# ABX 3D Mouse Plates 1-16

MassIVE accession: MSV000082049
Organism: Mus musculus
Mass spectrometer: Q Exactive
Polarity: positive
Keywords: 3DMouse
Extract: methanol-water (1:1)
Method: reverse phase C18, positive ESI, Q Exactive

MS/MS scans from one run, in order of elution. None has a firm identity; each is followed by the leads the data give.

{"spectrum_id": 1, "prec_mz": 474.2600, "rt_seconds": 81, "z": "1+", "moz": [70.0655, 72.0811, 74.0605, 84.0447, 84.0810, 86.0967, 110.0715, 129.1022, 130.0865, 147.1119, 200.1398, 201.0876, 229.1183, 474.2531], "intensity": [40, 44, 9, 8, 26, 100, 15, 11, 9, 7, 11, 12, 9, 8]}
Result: Small ions: 86.0967 C5H12N+, 84.0810 C5H10N+, 84.0447 C4H6NO+, 74.0605 C3H8NO+, 72.0811 C4H10N+, 70.0655 C4H8N+. Commonly read as 86.0967 (leucine or isoleucine immonium), 84.0810 (lysine or pipecolate immonium), 70.0655 (proline immonium), though other structures fit. Formula candidates: C25H36N3O6+, score 0.16. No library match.

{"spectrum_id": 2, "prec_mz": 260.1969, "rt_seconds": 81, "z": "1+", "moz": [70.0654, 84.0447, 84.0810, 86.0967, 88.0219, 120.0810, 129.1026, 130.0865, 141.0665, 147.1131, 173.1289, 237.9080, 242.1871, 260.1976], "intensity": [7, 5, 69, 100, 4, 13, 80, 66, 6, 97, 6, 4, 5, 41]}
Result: C12H26N3O3+; most likely C12H25N3O3 as [M+H]+. No structure assigned. (p = 0.99).
Chance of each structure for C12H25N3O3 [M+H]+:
  isoleucyl-lysine, CCC(C)C(N)C(=O)NC(CCCCN)C(=O)O 0.20
  leucyllysine, CC(C)CC(N)C(=O)NC(CCCCN)C(=O)O 0.12
  not listed 0.68
Peaks:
  260.1976 C12H26N3O3+ precursor
  242.1871 C12H24N3O2+
  173.1289 C8H17N2O2+
  147.1131 C6H15N2O2+
  141.0665 C6H9N2O2+
  130.0865 C6H12NO2+
  129.1026 C6H13N2O+
  120.0810 C8H10N+
  86.0967 C5H12N+
  84.0810 C5H10N+
  84.0447 C4H6NO+
  70.0654 C4H8N+

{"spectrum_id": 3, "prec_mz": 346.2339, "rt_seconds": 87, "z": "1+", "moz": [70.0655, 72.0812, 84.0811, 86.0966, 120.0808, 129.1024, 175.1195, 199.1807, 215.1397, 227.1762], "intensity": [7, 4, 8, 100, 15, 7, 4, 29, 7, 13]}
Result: [M+H]+ of C16H31N3O5; a weak lead is Leu-Leu-Thr, CC(C)CC(N)C(=O)NC(CC(C)C)C(=O)NC(C(=O)O)C(C)O or something close to it. Class: Polypeptides. (p = 0.50).
Peaks:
  227.1762 C12H23N2O2+
  215.1397 C10H19N2O3+
  199.1807 C11H23N2O+
  129.1024 C6H13N2O+
  120.0808 C8H10N+
  86.0966 C5H12N+
  84.0811 C5H10N+
  72.0812 C4H10N+
  70.0655 C4H8N+

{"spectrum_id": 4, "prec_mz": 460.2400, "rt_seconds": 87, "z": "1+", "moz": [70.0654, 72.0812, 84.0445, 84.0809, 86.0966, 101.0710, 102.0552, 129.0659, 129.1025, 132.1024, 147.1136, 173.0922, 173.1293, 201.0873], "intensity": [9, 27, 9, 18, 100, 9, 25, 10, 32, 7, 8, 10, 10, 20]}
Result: C19H34N5O8+; most likely C19H33N5O8 as [M+H]+. No structure assigned. (p = 0.83).
Peaks:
  201.0873 C8H13N2O4+
  173.1293 C8H17N2O2+
  173.0922 C7H13N2O3+
  147.1136 C6H15N2O2+
  132.1024 C6H14NO2+
  129.1025 C6H13N2O+
  129.0659 C5H9N2O2+
  102.0552 C4H8NO2+
  101.0710 C4H9N2O+
  86.0966 C5H12N+
  84.0809 C5H10N+
  84.0445 C4H6NO+
  72.0812 C4H10N+
  70.0654 C4H8N+

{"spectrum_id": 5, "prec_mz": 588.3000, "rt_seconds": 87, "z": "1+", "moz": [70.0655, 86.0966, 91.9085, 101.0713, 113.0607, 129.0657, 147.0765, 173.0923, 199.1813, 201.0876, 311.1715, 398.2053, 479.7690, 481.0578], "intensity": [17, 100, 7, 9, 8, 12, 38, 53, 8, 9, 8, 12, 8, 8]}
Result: Small ions: 173.0923 C7H13N2O3+, 147.0765 C5H11N2O3+, 129.0657 C5H9N2O2+, 113.0607 C6H9O2+, 101.0713 C4H9N2O+, 86.0966 C5H12N+, 70.0655 C4H8N+. Commonly read as 86.0966 (leucine or isoleucine immonium), 70.0655 (proline immonium), though other structures fit. Formula: undetermined. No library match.

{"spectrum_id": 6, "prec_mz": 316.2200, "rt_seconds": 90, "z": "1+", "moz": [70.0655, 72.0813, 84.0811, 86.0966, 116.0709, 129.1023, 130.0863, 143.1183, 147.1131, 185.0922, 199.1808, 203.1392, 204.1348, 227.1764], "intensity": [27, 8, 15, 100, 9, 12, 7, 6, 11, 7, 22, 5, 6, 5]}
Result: Small ions: 147.1131 C6H15N2O2+, 116.0709 C5H10NO2+, 86.0966 C5H12N+, 84.0811 C5H10N+, 72.0813 C4H10N+, 70.0655 C4H8N+. Commonly read as 86.0966 (leucine or isoleucine immonium), 84.0811 (lysine or pipecolate immonium), 70.0655 (proline immonium), though other structures fit. Formula: undetermined. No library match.

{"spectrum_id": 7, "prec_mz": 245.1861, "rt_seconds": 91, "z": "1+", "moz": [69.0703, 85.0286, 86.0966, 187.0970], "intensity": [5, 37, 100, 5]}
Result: [M+H]+ of C12H24N2O3; a weak lead is Leucylleucine, CC(C)CC(N)C(=O)NC(CC(C)C)C(=O)O or something close to it. (p = 0.55).
Chance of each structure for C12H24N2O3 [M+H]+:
  Leucylleucine, CC(C)CC(N)C(=O)NC(CC(C)C)C(=O)O 0.55
  H-Leu-Ile-OH, CCC(C)C(NC(=O)C(N)CC(C)C)C(=O)O 0.05
  H-Ile-Leu-OH, CCC(C)C(N)C(=O)NC(CC(C)C)C(=O)O 0.04
  Isoleucylisoleucine, CCC(C)C(N)C(=O)NC(C(=O)O)C(C)CC 0.03
  not listed 0.33
Peaks:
  86.0966 C5H12N+
  85.0286 C4H5O2+
  69.0703 C5H9+

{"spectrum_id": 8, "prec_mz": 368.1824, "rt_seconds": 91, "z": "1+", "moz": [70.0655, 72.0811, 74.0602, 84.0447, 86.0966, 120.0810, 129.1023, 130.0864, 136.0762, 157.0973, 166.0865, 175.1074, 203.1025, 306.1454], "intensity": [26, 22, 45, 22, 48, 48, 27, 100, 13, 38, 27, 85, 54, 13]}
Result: [M+H]+ of C17H25N3O6; a weak lead is Thr-Thr-Phe, CC(O)C(N)C(=O)NC(C(=O)NC(Cc1ccccc1)C(=O)O)C(C)O or something close to it. Class: Polypeptides. (p = 0.68).
Chance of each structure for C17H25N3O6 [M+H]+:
  Thr-Thr-Phe, CC(O)C(N)C(=O)NC(C(=O)NC(Cc1ccccc1)C(=O)O)C(C)O 0.68
  not listed 0.32
Peaks:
  306.1454 C15H20N3O4+
  203.1025 C8H15N2O4+
  175.1074 C7H15N2O3+
  166.0865 C9H12NO2+
  157.0973 C7H13N2O2+
  136.0762 C8H10NO+
  130.0864 C6H12NO2+
  129.1023 C6H13N2O+
  120.0810 C8H10N+
  86.0966 C5H12N+
  84.0447 C4H6NO+
  74.0602 C3H8NO+
  72.0811 C4H10N+
  70.0655 C4H8N+

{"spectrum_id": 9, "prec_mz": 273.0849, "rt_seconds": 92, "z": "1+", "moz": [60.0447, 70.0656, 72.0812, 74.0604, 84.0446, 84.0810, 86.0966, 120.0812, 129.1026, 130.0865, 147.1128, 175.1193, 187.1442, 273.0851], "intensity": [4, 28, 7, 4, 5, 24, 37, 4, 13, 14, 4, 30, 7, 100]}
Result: Best ion formula, uncertain: C12H14N2NaO4+. This ion alone may not settle the call. (p = 0.76).
Peaks:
  273.0851 C12H14N2NaO4+ precursor
  130.0865 C6H12NO2+
  120.0812 C8H10N+
  84.0810 C5H10N+
  84.0446 C4H6NO+
  74.0604 C3H8NO+
  72.0812 C4H10N+
  70.0656 C4H8N+
  60.0447 C2H6NO+

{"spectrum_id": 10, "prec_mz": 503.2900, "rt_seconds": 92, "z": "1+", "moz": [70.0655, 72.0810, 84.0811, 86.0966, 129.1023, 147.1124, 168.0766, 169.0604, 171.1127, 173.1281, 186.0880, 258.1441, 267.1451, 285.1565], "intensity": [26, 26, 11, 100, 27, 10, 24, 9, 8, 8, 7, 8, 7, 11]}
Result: Small ions: 169.0604 C7H9N2O3+, 168.0766 C7H10N3O2+, 147.1124 C6H15N2O2+, 86.0966 C5H12N+, 84.0811 C5H10N+, 72.0810 C4H10N+, 70.0655 C4H8N+. Commonly read as 86.0966 (leucine or isoleucine immonium), 70.0655 (proline immonium), though other structures fit. Formula: undetermined. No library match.

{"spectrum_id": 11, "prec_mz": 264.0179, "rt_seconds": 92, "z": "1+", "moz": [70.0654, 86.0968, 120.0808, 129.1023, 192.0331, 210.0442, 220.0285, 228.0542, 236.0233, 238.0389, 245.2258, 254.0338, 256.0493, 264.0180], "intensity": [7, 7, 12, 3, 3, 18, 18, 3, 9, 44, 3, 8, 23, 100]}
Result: Precursor loses CO to 236.0233, CO2 to 220.0285. Small ions: 70.0654 C4H8N+. Commonly read as 70.0654 (proline immonium), though other structures fit. Formula: undetermined. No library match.

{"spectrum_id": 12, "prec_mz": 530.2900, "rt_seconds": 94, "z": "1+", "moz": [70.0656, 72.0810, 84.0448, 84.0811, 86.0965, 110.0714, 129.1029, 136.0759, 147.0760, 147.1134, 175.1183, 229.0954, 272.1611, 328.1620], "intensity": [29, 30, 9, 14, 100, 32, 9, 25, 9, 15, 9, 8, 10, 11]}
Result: Small ions: 147.0760 C5H11N2O3+, 136.0759 C8H10NO+, 129.1029 C6H13N2O+, 110.0714 C5H8N3+, 86.0965 C5H12N+, 84.0811 C5H10N+, 84.0448 C4H6NO+, 72.0810 C4H10N+, 70.0656 C4H8N+. Commonly read as 136.0759 (tyrosine immonium), 110.0714 (histidine immonium), 86.0965 (leucine or isoleucine immonium), though other structures fit. Formula candidates: C25H44N3O7S+, score 0.18. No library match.

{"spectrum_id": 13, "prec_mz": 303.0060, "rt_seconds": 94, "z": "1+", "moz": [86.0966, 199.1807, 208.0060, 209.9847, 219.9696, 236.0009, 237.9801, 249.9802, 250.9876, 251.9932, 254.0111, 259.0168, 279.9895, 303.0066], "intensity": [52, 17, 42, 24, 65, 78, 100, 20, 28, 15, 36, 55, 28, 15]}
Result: Reads as iron adduct ion (FeC12H11N2O4+). (p = 0.75)

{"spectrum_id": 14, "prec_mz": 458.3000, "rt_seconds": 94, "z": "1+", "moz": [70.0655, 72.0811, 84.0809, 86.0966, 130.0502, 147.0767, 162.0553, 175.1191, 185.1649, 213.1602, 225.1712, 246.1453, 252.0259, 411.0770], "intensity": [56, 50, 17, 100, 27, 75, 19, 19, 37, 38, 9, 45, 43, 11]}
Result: Small ions: 147.0767 C5H11N2O3+, 130.0502 C5H8NO3+, 86.0966 C5H12N+, 84.0809 C5H10N+, 72.0811 C4H10N+, 70.0655 C4H8N+. Commonly read as 86.0966 (leucine or isoleucine immonium), 84.0809 (lysine or pipecolate immonium), 70.0655 (proline immonium), though other structures fit. Formula: undetermined. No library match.

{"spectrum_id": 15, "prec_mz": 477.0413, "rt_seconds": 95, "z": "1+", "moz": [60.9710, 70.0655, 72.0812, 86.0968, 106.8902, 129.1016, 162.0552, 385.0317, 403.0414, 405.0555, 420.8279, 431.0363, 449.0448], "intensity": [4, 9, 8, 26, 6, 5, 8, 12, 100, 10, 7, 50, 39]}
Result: Precursor loses CH2O2 to 431.0363, C2H2O3 to 403.0414. Formula candidates: C19H13N2O13+, score 0.77. Assuming C19H13N2O13+: peaks explained: 449.0448 C18H13N2O12+, 431.0363 C18H11N2O11+, 405.0555 C17H13N2O10+, 403.0414 C17H11N2O10+, 385.0317 C17H9N2O9+, 162.0552 C9H8NO2+. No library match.

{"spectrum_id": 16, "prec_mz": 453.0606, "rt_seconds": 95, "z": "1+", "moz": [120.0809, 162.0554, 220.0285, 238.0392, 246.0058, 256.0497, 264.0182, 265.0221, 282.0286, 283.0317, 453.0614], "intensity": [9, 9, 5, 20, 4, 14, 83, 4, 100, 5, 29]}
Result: Formula candidates: C18H17N2O10S+, score 0.53. Top candidate: [M+H]+ of C18H16N2O10S. Assuming C18H17N2O10S+: main product ions: 282.0286 C8H12NO8S+, 264.0182 C8H10NO7S+, 246.0058 C8H8NO6S+, 220.0285 C7H10NO5S+, 162.0554 C9H8NO2+, 120.0809 C8H10N+. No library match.

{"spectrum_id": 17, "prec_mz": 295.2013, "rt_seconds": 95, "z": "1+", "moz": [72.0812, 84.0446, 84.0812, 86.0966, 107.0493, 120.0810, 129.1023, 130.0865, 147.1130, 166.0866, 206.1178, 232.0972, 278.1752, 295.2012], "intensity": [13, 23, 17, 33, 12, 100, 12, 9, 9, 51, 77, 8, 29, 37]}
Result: The ion is C16H27N2O3+. This scan alone may not settle the call. (p = 0.91).
Peaks:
  295.2012 C16H27N2O3+ precursor
  278.1752 C16H24NO3+
  206.1178 C12H16NO2+
  166.0866 C9H12NO2+
  147.1130 C6H15N2O2+
  130.0865 C6H12NO2+
  129.1023 C6H13N2O+
  120.0810 C8H10N+
  107.0493 C7H7O+
  86.0966 C5H12N+
  84.0812 C5H10N+
  84.0446 C4H6NO+
  72.0812 C4H10N+

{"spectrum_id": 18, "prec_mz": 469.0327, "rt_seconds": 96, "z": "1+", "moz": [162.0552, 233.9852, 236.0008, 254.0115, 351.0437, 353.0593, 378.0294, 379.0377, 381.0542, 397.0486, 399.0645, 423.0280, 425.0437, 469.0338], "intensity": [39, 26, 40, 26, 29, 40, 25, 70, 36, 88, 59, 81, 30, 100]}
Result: Precursor loses CO2 to 425.0437, CH2O2 to 423.0280. Formula candidates: C21H13N2O9S+, score 0.26; C15H12F3N2O12+, score 0.18; C18H11F2N2O11+, score 0.17. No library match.

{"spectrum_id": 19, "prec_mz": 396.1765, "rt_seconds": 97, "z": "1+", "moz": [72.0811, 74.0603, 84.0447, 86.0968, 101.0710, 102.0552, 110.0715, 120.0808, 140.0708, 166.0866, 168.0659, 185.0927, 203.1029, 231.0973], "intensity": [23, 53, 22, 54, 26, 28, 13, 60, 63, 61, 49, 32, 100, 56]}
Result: [M+H]+ of C18H25N3O7; a weak lead is Thr-Glu-Phe, CC(O)C(N)C(=O)NC(CCC(=O)O)C(=O)NC(Cc1ccccc1)C(=O)O or something close to it. Class: Carboxylic acids and derivatives. (p = 0.68).
Chance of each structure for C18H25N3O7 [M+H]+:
  Thr-Glu-Phe, CC(O)C(N)C(=O)NC(CCC(=O)O)C(=O)NC(Cc1ccccc1)C(=O)O 0.68
  Glu-Thr-Phe, CC(O)C(NC(=O)C(N)CCC(=O)O)C(=O)NC(Cc1ccccc1)C(=O)O 0.07
  not listed 0.25
Peaks:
  231.0973 C9H15N2O5+
  203.1029 C8H15N2O4+
  185.0927 C8H13N2O3+
  168.0659 C8H10NO3+
  166.0866 C9H12NO2+
  140.0708 C7H10NO2+
  120.0808 C8H10N+
  110.0715 C5H8N3+
  102.0552 C4H8NO2+
  101.0710 C4H9N2O+
  86.0968 C5H12N+
  84.0447 C4H6NO+
  74.0603 C3H8NO+
  72.0811 C4H10N+

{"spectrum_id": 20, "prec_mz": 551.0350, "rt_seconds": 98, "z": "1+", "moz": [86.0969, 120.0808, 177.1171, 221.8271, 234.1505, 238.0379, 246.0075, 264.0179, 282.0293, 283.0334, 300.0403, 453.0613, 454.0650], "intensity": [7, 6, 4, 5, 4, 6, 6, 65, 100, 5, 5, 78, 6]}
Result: Small ions: 120.0808 C8H10N+, 86.0969 C5H12N+. Formula: undetermined. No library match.

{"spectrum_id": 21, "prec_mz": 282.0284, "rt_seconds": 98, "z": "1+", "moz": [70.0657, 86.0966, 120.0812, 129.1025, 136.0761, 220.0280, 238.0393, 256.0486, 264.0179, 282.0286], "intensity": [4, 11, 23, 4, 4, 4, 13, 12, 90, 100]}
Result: Precursor loses H2O to 264.0179, CO2 to 238.0393. Formula candidates: C8H12NO8S+, score 0.76. Top candidate: [M+H]+ of C8H11NO8S. Assuming C8H12NO8S+: peaks explained: 264.0179 C8H10NO7S+, 238.0393 C7H12NO6S+, 220.0280 C7H10NO5S+, 86.0966 C5H12N+, 70.0657 C4H8N+. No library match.

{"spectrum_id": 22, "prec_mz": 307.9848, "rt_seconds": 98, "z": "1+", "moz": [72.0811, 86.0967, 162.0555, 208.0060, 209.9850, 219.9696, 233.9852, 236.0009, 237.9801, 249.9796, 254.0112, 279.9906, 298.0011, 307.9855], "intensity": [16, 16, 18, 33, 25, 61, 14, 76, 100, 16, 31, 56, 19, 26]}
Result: Reads as iron adduct ion (FeC11H10NO6+). (p = 0.86)

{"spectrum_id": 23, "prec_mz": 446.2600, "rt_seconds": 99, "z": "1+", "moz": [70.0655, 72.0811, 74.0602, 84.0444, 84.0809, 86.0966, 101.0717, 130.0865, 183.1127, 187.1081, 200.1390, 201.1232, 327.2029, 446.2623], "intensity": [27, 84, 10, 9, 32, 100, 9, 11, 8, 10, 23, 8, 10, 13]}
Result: C19H36N5O7+; most likely C19H35N5O7 as [M+H]+. No structure assigned. This scan alone may not settle the call. (p = 0.90).
Chance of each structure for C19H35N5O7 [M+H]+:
  CC(C)CC(NC(=O)C(CO)NC(=O)C(CCC(N)=O)NC(=O)C(N)C(C)C)C(=O)O (in silico) 0.09
  CCC(C)C(NC(=O)C(CO)NC(=O)C(CCC(N)=O)NC(=O)C(N)C(C)C)C(=O)O (in silico) 0.05
  not listed 0.86
Peaks:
  446.2623 C19H36N5O7+ precursor
  327.2029 C15H27N4O4+
  201.1232 C9H17N2O3+
  200.1390 C9H18N3O2+
  187.1081 C8H15N2O3+
  183.1127 C9H15N2O2+
  130.0865 C6H12NO2+
  101.0717 C4H9N2O+
  86.0966 C5H12N+
  84.0809 C5H10N+
  84.0444 C4H6NO+
  74.0602 C3H8NO+
  72.0811 C4H10N+
  70.0655 C4H8N+

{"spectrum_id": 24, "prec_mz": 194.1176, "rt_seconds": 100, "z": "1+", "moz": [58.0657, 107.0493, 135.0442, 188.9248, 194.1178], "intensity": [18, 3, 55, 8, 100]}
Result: [M]+ of C11H16NO2; best candidate, uncertain: (4-carboxyphenyl)methyl-trimethylazanium, C[N+](C)(C)Cc1ccc(C(=O)O)cc1. (p = 0.57).
Chance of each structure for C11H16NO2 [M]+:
  (4-carboxyphenyl)methyl-trimethylazanium, C[N+](C)(C)Cc1ccc(C(=O)O)cc1 0.57
  (3-carboxyphenyl)methyl-trimethylazanium, C[N+](C)(C)Cc1cccc(C(=O)O)c1 0.06
  not listed 0.37
Peaks:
  194.1178 C11H16NO2+ precursor
  135.0442 C8H7O2+
  107.0493 C7H7O+
  58.0657 C3H8N+

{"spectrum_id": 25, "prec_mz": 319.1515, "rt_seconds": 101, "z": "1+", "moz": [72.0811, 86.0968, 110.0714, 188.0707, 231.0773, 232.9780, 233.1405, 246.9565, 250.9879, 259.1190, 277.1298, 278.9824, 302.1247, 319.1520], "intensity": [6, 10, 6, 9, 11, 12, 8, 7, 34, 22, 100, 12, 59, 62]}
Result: Best ion formula, uncertain: C14H19N6O3+. This scan alone may not settle the call. (p = 0.75).
Peaks:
  319.1520 C14H19N6O3+ precursor
  302.1247 C14H16N5O3+
  277.1298 C13H17N4O3+
  259.1190 C13H15N4O2+
  233.1405 C12H17N4O+
  231.0773 C12H11N2O3+
  188.0707 C11H10NO2+
  110.0714 C5H8N3+
  86.0968 C5H12N+
  72.0811 C4H10N+

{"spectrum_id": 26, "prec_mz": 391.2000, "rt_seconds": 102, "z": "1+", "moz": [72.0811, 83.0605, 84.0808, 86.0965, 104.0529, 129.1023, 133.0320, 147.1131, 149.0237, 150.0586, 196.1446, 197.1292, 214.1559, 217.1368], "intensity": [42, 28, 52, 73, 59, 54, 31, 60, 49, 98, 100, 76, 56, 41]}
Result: [M+H]+ of C16H30N4O5S; a weak lead is Gln-Leu-Met, CSCCC(NC(=O)C(CC(C)C)NC(=O)C(N)CCC(N)=O)C(=O)O or something close to it. (p = 0.52).
Chance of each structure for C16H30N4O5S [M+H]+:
  Gln-Leu-Met, CSCCC(NC(=O)C(CC(C)C)NC(=O)C(N)CCC(N)=O)C(=O)O 0.18
  Gln-Ile-Met, CCC(C)C(NC(=O)C(N)CCC(N)=O)C(=O)NC(CCSC)C(=O)O 0.14
  not listed 0.68
Peaks:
  217.1368 C10H21N2OS+
  214.1559 C10H20N3O2+
  197.1292 C10H17N2O2+
  196.1446 C10H18N3O+
  150.0586 C5H12NO2S+
  149.0237 C8H5O3+
  147.1131 C6H15N2O2+
  133.0320 C5H9O2S+
  129.1023 C6H13N2O+
  104.0529 C4H10NS+
  86.0965 C5H12N+
  84.0808 C5H10N+
  83.0605 C4H7N2+
  72.0811 C4H10N+

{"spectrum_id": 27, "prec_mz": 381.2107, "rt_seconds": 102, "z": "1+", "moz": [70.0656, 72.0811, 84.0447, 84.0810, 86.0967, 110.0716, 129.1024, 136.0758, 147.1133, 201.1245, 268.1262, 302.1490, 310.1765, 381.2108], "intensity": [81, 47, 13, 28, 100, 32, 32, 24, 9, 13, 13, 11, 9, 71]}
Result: [M+Na]+ of C16H30N4O5; a weak lead is Gln-Val-Leu, CC(C)CC(NC(=O)C(NC(=O)C(N)CCC(N)=O)C(C)C)C(=O)O or something close to it. This ion alone may not settle the call. (p = 0.51).
Peaks:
  381.2108 C16H30N4NaO5+ precursor
  310.1765 C15H24N3O4+
  268.1262 C10H19N3NaO4+
  147.1133 C6H15N2O2+
  136.0758 C8H10NO+
  129.1024 C6H13N2O+
  110.0716 C5H8N3+
  86.0967 C5H12N+
  84.0810 C5H10N+
  84.0447 C4H6NO+
  72.0811 C4H10N+
  70.0656 C4H8N+

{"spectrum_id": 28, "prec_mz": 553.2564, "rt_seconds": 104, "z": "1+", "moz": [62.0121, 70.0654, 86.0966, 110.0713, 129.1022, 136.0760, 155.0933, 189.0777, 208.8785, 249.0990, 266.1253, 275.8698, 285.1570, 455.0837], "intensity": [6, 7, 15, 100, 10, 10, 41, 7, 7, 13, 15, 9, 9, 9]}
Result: Best ion formula, uncertain: C23H37N8O6S+. (p = 0.83).
Peaks:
  266.1253 C11H16N5O3+
  249.0990 C11H13N4O3+
  189.0777 C9H9N4O+
  155.0933 C6H11N4O+
  136.0760 C8H10NO+
  129.1022 C6H13N2O+
  110.0713 C5H8N3+
  86.0966 C5H12N+
  70.0654 C4H8N+

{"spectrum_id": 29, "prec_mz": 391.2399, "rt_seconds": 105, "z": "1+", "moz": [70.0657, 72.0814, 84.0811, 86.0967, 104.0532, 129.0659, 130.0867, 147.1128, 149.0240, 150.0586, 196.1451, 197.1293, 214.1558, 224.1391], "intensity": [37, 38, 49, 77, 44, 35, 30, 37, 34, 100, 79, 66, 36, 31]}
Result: C17H35N4O4S+; most likely C17H34N4O4S as [M+H]+. No structure assigned. This scan alone may not settle the call. (p = 0.72).
Peaks:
  224.1391 C11H18N3O2+
  214.1558 C10H20N3O2+
  197.1293 C10H17N2O2+
  196.1451 C10H18N3O+
  150.0586 C5H12NO2S+
  149.0240 C8H5O3+
  147.1128 C6H15N2O2+
  130.0867 C6H12NO2+
  129.0659 C5H9N2O2+
  104.0532 C4H10NS+
  86.0967 C5H12N+
  84.0811 C5H10N+
  72.0814 C4H10N+
  70.0657 C4H8N+
